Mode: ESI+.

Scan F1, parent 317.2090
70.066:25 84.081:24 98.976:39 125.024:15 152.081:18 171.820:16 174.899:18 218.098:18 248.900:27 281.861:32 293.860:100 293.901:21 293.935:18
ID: Ion formula probably C15H29N2O5+. A better scan would help confirm this. It comes off at 0.9 min.

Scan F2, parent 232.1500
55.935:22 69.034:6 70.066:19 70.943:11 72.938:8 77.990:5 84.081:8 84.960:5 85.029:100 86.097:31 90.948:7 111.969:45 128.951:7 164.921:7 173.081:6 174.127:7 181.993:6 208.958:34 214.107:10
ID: Low-mass fragments fit 86.097 C5H12N+, 84.081 C5H10N+, 70.066 C4H8N+. Possible markers: 86.097 (leucine or isoleucine immonium), 70.066 (proline immonium). It comes off at 0.9 min.

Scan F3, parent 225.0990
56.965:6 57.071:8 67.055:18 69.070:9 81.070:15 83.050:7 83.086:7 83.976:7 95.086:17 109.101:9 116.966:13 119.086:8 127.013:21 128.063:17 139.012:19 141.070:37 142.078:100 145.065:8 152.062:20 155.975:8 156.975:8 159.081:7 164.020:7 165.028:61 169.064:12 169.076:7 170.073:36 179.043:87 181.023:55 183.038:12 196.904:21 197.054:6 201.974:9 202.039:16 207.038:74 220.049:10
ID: Low-mass fragments fit 119.086 C9H11+, 109.101 C8H13+, 95.086 C7H11+, 83.086 C6H11+, 81.070 C6H9+, 69.070 C5H9+, 67.055 C5H7+, 57.071 C4H9+. It comes off at 0.9 min.

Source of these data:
Source: Papio
Instrument: Q Exactive
Preparation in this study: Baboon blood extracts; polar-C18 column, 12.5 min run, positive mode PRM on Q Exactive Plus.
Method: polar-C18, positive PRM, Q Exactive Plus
Material: blood
Dataset: Massive UTEP BB Pos PRM 04192019
